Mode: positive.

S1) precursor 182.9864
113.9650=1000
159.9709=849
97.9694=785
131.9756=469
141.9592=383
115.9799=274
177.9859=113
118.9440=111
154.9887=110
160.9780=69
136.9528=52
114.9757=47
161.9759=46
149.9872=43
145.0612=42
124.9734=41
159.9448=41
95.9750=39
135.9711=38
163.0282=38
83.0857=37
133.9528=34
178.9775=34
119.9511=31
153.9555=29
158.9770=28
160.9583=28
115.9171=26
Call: Reads as inorganic or metal-containing ion. Estimated probability 0.80. Retention 2.1 min.

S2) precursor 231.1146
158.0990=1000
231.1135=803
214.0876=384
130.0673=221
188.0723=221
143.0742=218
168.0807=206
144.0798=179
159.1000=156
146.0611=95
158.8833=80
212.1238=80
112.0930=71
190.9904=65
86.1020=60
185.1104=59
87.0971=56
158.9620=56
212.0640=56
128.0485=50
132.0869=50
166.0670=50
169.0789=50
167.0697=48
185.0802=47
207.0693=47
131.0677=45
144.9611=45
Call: Composition C13H15N2O2+; not identified further. A better scan would help confirm this. Retention 2.0 min.

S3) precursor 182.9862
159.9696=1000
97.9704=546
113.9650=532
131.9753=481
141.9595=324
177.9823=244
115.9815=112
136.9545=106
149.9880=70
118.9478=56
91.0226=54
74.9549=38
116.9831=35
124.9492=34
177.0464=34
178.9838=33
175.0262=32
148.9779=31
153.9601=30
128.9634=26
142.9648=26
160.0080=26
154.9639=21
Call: Reads as inorganic or metal-containing ion. Estimated probability 0.80. Retention 2.0 min.

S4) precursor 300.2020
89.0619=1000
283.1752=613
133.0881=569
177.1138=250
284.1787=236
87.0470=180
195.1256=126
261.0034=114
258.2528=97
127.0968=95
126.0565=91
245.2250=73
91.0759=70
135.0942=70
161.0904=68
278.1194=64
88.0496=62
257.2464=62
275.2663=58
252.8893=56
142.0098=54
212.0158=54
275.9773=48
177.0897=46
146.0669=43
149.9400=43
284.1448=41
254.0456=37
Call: Best ion formula, uncertain: C12H30NO7+. Another ion of the same compound would help confirm this. Much of the strong signal is not assigned to this ion. Retention 2.1 min.

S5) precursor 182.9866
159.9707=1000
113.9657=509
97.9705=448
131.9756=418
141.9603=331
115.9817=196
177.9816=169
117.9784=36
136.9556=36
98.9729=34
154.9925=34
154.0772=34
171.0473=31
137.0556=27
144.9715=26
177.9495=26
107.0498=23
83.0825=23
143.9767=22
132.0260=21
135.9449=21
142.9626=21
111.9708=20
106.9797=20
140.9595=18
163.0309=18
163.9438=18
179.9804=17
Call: Reads as inorganic or metal-containing ion. Estimated probability 0.80. Retention 1.5 min.

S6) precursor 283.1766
89.0612=1000 "C4H9O2+ loss of C8H18O5"
133.0867=925 "C6H13O3+ loss of C6H14O4"
283.1779=342 "C12H27O7+ precursor"
177.1144=257
239.1490=115
87.0472=108
152.0742=98
109.1011=95 "C8H13+ loss of C4H14O7"
134.0961=80
204.9566=78
79.0584=70
259.0921=70
240.1495=69
126.0301=58
230.0593=58
116.0663=56
264.1011=56
265.1653=55 "C12H25O6+ loss of H2O"
125.0973=53 "C8H13O+ loss of C4H14O6"
135.0889=51
135.1152=51
151.0901=51
131.9738=50
161.0560=50
248.2464=50
195.1222=48
264.1425=48
215.0909=45
Call: Tentatively Hexaethylene glycol, OCCOCCOCCOCCOCCOCCO (C12H26O7, [M+H]+). Class: Organooxygen compounds. Estimated probability 0.56. Retention 2.1 min.
Chance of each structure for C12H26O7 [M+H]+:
0.56 Hexaethylene glycol, OCCOCCOCCOCCOCCOCCO
0.44 none of these

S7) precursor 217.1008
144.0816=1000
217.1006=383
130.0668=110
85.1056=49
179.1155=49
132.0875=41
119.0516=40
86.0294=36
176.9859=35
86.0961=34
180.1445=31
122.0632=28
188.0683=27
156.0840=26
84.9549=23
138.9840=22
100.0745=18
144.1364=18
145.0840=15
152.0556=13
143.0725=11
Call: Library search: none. No formula scored well. Small ions: 130.0668 C9H8N+. Retention 1.9 min.

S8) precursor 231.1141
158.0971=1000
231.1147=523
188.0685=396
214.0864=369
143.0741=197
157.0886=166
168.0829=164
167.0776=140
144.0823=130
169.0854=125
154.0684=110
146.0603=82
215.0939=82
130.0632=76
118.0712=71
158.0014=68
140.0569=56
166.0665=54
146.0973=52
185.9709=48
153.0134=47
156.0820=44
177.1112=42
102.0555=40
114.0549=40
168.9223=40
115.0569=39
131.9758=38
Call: Composition C13H15N2O2+; not identified further. A better scan would help confirm this. Retention 2.0 min.

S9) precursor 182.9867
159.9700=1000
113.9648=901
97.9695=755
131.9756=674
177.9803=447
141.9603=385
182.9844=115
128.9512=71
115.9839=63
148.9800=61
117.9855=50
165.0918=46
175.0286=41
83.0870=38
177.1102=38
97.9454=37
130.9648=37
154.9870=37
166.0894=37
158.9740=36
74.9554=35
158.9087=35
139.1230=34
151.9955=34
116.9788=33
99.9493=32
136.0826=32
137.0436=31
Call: Reads as inorganic or metal-containing ion. Estimated probability 0.80. Retention 1.5 min.

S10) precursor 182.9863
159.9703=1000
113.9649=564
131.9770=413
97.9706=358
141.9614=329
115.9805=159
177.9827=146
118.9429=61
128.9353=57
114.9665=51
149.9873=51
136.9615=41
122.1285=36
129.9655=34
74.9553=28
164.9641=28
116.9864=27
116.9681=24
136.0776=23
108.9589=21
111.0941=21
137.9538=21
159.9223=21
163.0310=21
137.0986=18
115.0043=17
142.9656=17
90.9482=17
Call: Reads as inorganic or metal-containing ion. Estimated probability 0.80. Retention 1.5 min.

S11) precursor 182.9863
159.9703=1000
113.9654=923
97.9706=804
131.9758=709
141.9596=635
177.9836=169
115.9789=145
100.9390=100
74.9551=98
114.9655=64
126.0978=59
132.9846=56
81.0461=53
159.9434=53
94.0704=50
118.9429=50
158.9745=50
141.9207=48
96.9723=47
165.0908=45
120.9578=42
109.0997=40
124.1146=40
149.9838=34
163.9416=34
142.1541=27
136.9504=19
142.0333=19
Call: Reads as inorganic or metal-containing ion. Estimated probability 0.80. Retention 2.1 min.

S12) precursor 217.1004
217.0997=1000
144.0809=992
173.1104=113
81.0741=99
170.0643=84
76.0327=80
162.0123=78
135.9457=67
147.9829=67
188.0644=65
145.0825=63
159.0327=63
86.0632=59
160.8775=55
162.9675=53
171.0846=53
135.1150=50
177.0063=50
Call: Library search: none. No formula scored well. Losses from the precursor: CO2 to 173.1104. Retention 1.8 min.

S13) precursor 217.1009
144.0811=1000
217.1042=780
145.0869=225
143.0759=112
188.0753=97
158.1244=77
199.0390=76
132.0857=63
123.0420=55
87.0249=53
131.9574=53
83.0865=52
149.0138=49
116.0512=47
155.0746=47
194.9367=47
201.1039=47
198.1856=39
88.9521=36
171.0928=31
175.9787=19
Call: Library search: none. No formula scored well. Small ions: 83.0865 C6H11+. Retention 1.7 min.

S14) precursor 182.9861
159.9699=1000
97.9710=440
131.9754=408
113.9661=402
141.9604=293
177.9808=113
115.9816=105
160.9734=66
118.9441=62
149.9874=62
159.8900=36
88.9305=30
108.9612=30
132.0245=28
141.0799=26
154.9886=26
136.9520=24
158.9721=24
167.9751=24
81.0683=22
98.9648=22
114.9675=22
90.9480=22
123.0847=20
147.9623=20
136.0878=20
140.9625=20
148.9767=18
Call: Reads as inorganic or metal-containing ion. Estimated probability 0.80. Retention 1.5 min.

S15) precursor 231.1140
158.0971=1000 "C11H12N+ loss of C2H3NO2"
214.0861=467
231.1118=335 "C13H15N2O2+ precursor"
188.0717=292 "C11H10NO2+ loss of C2H5N"
168.0821=224 "C12H10N+ loss of CH5NO2"
143.0745=148 "C10H9N+•"
157.0922=108
169.0860=96
116.0623=73
164.0668=63
167.0697=62
156.0815=61 "C11H10N+ loss of C2H5NO2"
196.0784=60
118.0672=56
215.0920=54
115.0538=53
144.0766=50
189.0772=46
152.9532=44
182.0583=43
157.8269=42
111.0801=38
137.0043=38
197.1620=38
118.9789=36
209.9460=35
148.9427=34
225.9648=33
Call: Likely Tetrahydroharman-3-carboxylic acid, CC1NC(C(=O)O)Cc2c1[nH]c1ccccc21 or a close isomer (C13H14N2O2, [M+H]+). Class: Harmala alkaloids. Estimated probability 0.79. Retention 2.0 min.
Chance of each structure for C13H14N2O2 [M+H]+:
0.39 Tetrahydroharman-3-carboxylic acid, CC1NC(C(=O)O)Cc2c1[nH]c1ccccc21
0.61 none of these

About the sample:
Organism: Homo sapiens
Acquired on: maXis
Extract: 90% ethanol-water
Material: feces (swab extract)
Study: AMG Veg 500 09222016
